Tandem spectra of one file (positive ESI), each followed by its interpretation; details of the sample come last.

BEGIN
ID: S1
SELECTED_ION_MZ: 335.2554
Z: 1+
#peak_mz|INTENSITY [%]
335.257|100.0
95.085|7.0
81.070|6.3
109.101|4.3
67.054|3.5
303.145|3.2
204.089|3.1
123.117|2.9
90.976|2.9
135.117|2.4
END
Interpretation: Best ion formula, uncertain: C19H36NaO3+. RT = 946 s.
Peak formulas, by exact mass: 335.257 = C19H36NaO3+ (precursor); 135.117 = C10H15+; 123.117 = C9H15+; 109.101 = C8H13+; 95.085 = C7H11+; 81.070 = C6H9+; 67.054 = C5H7+

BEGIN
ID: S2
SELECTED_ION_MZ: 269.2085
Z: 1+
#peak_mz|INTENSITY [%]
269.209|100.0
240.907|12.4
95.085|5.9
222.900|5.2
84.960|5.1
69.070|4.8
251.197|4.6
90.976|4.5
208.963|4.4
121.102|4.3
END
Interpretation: Best ion formula, uncertain: C14H30NaO3+. This ion alone may not settle the call. RT = 888 s

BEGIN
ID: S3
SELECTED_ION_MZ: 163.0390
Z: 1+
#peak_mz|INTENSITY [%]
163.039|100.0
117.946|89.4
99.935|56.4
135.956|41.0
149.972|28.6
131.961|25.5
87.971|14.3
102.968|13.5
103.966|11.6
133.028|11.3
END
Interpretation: Reads as inorganic or metal-containing ion. RT = 856 s

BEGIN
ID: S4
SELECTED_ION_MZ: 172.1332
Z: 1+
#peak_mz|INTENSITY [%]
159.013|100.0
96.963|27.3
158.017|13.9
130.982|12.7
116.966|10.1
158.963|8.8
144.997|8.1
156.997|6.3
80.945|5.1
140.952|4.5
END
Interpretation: Best ion formula, uncertain: C9H18NO2+. This spectrum alone may not be enough to confirm it. Much of the strong signal is not assigned to this ion. RT = 930 s

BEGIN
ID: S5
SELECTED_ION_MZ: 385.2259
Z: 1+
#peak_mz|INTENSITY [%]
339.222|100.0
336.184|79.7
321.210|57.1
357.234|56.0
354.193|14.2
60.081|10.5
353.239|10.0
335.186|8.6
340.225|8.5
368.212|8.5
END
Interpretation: Neutral losses: CH2O2 + H2O to 321.210. RT = 923 s

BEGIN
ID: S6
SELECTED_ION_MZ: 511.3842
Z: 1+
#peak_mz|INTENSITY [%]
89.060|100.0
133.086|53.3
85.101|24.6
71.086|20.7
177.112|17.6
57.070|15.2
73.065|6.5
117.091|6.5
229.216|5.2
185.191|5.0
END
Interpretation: [M+H]+ of C26H54O9; a weak lead is CCCCCCCCCCOCCOCCOCCOCCOCCOCCOCCOCCO or something close to it. RT = 900 s.
Peak formulas, by exact mass: 229.216 = C14H29O2+; 185.191 = C12H25O+; 177.112 = C8H17O4+; 133.086 = C6H13O3+; 117.091 = C6H13O2+; 89.060 = C4H9O2+; 85.101 = C6H13+; 73.065 = C4H9O+; 71.086 = C5H11+; 57.070 = C4H9+
Structure candidates for C26H54O9 [M+H]+, most likely first: CCCCCCCCCCOCCOCCOCCOCCOCCOCCOCCOCCO (0.62); something else (0.38)

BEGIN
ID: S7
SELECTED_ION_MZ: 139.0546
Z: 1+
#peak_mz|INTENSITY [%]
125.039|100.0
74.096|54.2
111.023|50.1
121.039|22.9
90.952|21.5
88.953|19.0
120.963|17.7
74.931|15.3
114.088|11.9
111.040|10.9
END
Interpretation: Neutral losses: C2H4 to 111.023. RT = 860 s

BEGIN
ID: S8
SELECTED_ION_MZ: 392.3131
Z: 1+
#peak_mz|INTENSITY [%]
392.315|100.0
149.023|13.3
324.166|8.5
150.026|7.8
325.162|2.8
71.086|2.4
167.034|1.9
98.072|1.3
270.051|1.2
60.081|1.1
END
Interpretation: Best ion formula, uncertain: C24H42NO3+. RT = 914 s

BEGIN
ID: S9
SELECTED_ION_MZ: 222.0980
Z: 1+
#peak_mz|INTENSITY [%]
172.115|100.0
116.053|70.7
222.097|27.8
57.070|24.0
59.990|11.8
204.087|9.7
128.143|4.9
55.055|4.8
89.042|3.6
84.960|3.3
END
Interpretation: [M+H]+ of C9H19NOS2; best candidate, uncertain: hydroxy N,N-dibutylcarbamodithioate, CCCCN(CCCC)C(=S)SO. Likely class: Organonitrogen compounds. RT = 873 s.
Peak formulas, by exact mass: 222.097 = C9H20NOS2+ (precursor); 204.087 = C9H18NS2+ loss of H2O; 172.115 = C9H18NS+ loss of H2OS; 128.143 = C8H18N+ loss of CH2OS2; 116.053 = C5H10NS+; 59.990 = CH2NS+; 57.070 = C4H9+; 55.055 = C4H7+
Structure candidates for C9H19NOS2 [M+H]+, most likely first: hydroxy N,N-dibutylcarbamodithioate, CCCCN(CCCC)C(=S)SO (0.60); something else (0.40)

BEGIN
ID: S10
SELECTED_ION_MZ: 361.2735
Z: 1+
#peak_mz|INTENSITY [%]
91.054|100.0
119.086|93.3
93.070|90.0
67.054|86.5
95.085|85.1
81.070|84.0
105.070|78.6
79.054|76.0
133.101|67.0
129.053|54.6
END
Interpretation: Unassigned. RT = 917 s

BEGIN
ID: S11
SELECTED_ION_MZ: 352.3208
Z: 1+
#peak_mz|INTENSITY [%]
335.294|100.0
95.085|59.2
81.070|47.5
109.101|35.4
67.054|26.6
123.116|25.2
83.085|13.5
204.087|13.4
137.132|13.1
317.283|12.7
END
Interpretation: Tentatively the lipid FA 22:3 (C22H38O2, [M+NH4]+). RT = 944 s.
Peak formulas, by exact mass: 335.294 = C22H39O2+ loss of NH3; 317.283 = C22H37O+ loss of H2O + NH3; 137.132 = C10H17+; 123.116 = C9H15+; 109.101 = C8H13+; 95.085 = C7H11+; 83.085 = C6H11+; 81.070 = C6H9+; 67.054 = C5H7+

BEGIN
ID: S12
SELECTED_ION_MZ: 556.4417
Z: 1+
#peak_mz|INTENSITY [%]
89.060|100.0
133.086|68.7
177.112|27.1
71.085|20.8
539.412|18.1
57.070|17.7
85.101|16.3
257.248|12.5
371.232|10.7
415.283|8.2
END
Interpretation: [M+NH4]+ of C28H58O9; a weak lead is Octaethylene glycol monododecyl ether, CCCCCCCCCCCCOCCOCCOCCOCCOCCOCCOCCOCCO or something close to it. Likely class: Organooxygen compounds. RT = 947 s.
Peak formulas, by exact mass: 257.248 = C16H33O2+; 177.112 = C8H17O4+; 133.086 = C6H13O3+; 89.060 = C4H9O2+; 85.101 = C6H13+; 71.085 = C5H11+; 57.070 = C4H9+
Structure candidates for C28H58O9 [M+NH4]+, most likely first: Octaethylene glycol monododecyl ether, CCCCCCCCCCCCOCCOCCOCCOCCOCCOCCOCCOCCO (0.56); something else (0.44)

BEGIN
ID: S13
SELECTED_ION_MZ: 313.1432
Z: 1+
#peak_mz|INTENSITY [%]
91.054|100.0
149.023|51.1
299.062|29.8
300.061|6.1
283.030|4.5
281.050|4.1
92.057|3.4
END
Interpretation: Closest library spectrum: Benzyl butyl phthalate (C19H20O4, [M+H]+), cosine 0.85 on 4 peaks; too weak to name it. RT = 861 s

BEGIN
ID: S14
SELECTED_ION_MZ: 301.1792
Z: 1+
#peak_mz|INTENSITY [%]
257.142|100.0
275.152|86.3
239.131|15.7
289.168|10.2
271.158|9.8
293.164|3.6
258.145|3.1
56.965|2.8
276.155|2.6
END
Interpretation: Reads as metal adduct ion. RT = 905 s

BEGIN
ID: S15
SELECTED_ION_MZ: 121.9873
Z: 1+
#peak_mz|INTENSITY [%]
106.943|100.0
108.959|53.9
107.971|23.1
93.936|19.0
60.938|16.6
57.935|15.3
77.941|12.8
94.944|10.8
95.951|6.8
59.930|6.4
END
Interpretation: Reads as inorganic or metal-containing ion. RT = 945 s

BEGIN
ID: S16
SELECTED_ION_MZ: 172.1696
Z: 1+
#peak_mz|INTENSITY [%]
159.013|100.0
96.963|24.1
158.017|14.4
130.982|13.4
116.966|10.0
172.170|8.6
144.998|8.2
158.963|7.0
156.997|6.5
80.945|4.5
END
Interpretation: Best ion formula, uncertain: C10H22NO+. This spectrum alone may not be enough to confirm it. Much of the strong signal is not assigned to this ion. RT = 914 s

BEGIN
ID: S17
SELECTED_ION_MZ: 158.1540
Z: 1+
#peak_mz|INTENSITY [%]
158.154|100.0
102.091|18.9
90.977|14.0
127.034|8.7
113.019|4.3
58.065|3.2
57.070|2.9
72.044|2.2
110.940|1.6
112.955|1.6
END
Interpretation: Best ion formula, uncertain: C9H20NO+. RT = 862 s.
Peak formulas, by exact mass: 158.154 = C9H20NO+ (precursor); 102.091 = C5H12NO+ loss of C4H8; 72.044 = C3H6NO+ loss of C6H14; 58.065 = C3H8N+; 57.070 = C4H9+

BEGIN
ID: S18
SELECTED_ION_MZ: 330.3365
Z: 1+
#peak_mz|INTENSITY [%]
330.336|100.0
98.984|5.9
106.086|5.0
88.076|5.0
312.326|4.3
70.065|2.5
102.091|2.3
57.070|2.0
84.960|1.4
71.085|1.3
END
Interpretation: Composition C20H44NO2+; not identified further. RT = 854 s.
Peak formulas, by exact mass: 330.336 = C20H44NO2+ (precursor); 312.326 = C20H42NO+ loss of H2O; 71.085 = C5H11+; 57.070 = C4H9+

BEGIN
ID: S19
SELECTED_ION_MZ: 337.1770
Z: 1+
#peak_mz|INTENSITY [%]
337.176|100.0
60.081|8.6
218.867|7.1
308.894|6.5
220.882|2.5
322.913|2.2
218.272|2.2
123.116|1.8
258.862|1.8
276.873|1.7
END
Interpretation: Composition C20H26NaO3+; not identified further. This ion alone may not settle the call. RT = 864 s

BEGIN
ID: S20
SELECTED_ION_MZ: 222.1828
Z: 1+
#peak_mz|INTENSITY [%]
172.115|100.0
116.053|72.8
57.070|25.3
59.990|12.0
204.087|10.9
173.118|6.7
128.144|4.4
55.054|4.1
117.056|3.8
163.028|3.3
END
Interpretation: Best ion formula, uncertain: C12H25NNaO+. This ion alone may not settle the call. Much of the strong signal is not assigned to this ion. RT = 849 s

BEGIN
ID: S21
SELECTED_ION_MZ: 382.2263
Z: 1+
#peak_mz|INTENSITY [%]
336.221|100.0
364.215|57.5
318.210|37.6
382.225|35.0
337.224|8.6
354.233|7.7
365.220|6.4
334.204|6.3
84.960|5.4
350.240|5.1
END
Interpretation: Neutral losses: H2O to 364.215, CH2O2 to 336.221, CH2O2 + H2O to 318.210. Candidate ion formulas, none certain: C17H36NO6S+ (score 0.19, explains 57%). RT = 858 s

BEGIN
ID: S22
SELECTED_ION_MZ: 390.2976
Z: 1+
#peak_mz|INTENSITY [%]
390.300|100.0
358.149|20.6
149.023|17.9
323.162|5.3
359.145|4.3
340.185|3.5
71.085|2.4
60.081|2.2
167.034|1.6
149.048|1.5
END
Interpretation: Unknown. RT = 925 s

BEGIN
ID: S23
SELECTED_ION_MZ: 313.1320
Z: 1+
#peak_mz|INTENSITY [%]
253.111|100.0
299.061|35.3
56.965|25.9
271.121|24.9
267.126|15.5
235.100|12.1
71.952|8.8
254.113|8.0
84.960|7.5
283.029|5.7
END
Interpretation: Neutral losses: C2H2O to 271.121, CH2O2 to 267.126, C2H4O2 to 253.111. RT = 848 s

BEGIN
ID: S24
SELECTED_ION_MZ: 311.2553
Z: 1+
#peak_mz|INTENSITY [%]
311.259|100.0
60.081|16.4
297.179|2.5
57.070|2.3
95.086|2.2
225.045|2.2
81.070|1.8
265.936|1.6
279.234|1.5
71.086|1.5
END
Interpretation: Unknown. RT = 945 s

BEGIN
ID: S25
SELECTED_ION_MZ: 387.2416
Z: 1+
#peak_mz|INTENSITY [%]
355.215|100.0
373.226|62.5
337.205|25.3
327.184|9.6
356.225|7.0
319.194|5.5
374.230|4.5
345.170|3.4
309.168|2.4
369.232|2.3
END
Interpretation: Neutral losses: CH4O to 355.215. Candidate ion formulas, none certain: C18H35N4O3S+ (score 0.41, explains 83%). RT = 869 s

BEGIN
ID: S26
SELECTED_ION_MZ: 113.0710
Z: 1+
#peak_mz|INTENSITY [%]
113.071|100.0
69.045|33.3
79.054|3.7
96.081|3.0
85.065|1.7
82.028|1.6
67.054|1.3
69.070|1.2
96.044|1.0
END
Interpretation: [M+H]+ of C5H8N2O; best candidate, uncertain: OCCn1ccnc1. RT = 902 s.
Peak formulas, by exact mass: 113.071 = C5H9N2O+ (precursor); 82.028 = C4H4NO+ loss of CH5N; 69.045 = C3H5N2+ loss of C2H4O
Structure candidates for C5H8N2O [M+H]+, most likely first: OCCn1ccnc1 (0.58); something else (0.42)

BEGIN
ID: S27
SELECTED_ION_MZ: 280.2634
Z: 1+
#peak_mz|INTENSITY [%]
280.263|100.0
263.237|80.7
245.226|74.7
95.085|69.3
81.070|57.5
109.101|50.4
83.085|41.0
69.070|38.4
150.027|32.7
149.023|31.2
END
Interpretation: Tentatively the lipid FA 18:2 amide (C18H33NO, [M+H]+). RT = 856 s.
Peak formulas, by exact mass: 280.263 = C18H34NO+ (precursor); 263.237 = C18H31O+ loss of NH3; 245.226 = C18H29+ loss of H2O + NH3; 109.101 = C8H13+; 95.085 = C7H11+; 83.085 = C6H11+; 81.070 = C6H9+; 69.070 = C5H9+

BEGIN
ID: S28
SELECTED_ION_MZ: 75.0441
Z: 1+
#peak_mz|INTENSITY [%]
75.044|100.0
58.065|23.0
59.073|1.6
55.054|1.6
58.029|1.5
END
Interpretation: Likely formula C3H6O2 ([M+H]+, ion C3H7O2+). RT = 879 s

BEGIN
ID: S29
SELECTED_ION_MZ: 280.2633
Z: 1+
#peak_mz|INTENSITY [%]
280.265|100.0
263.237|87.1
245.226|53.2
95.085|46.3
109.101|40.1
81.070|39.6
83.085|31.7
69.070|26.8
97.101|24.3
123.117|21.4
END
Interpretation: Tentatively the lipid FA 18:2 amide (C18H33NO, [M+H]+). RT = 948 s.
Peak formulas, by exact mass: 280.265 = C18H34NO+ (precursor); 263.237 = C18H31O+ loss of NH3; 245.226 = C18H29+ loss of H2O + NH3; 123.117 = C9H15+; 109.101 = C8H13+; 97.101 = C7H13+; 95.085 = C7H11+; 83.085 = C6H11+; 81.070 = C6H9+; 69.070 = C5H9+

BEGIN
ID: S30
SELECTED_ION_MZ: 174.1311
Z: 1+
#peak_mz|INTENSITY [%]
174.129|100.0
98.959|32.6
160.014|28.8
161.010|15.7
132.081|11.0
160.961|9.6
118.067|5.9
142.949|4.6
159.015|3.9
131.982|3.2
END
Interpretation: Neutral losses: C4H8 to 118.067. RT = 937 s

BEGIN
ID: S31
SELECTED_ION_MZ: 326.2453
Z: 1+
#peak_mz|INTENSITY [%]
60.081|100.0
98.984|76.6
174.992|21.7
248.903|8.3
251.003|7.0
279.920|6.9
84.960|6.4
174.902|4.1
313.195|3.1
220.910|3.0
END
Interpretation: Candidate ion formulas, none certain: C15H37NO4P+ (score 0.34, explains 47%). RT = 859 s

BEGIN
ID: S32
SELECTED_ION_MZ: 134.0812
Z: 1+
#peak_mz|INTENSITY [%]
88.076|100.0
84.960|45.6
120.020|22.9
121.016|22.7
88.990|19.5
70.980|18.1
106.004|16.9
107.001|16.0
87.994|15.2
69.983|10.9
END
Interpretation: Likely formula C5H11NO3 ([M+H]+, ion C5H12NO3+). Much of the strong signal is not assigned to this ion. RT = 951 s

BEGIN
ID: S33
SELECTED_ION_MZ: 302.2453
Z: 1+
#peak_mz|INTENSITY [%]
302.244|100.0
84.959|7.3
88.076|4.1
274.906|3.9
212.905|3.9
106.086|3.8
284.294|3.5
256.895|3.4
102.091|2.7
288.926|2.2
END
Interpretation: Composition C18H33NNaO+; not identified further. This ion alone may not settle the call. RT = 944 s

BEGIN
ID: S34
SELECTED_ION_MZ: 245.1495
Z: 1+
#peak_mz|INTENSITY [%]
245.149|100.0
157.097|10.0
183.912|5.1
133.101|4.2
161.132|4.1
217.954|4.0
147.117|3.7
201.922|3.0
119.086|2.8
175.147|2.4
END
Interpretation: Best ion formula, uncertain: C11H21N2O4+. RT = 867 s

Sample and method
Source: Mus musculus
Mass spectrometer: Q Exactive HF
Material: pancreatic islets
Title: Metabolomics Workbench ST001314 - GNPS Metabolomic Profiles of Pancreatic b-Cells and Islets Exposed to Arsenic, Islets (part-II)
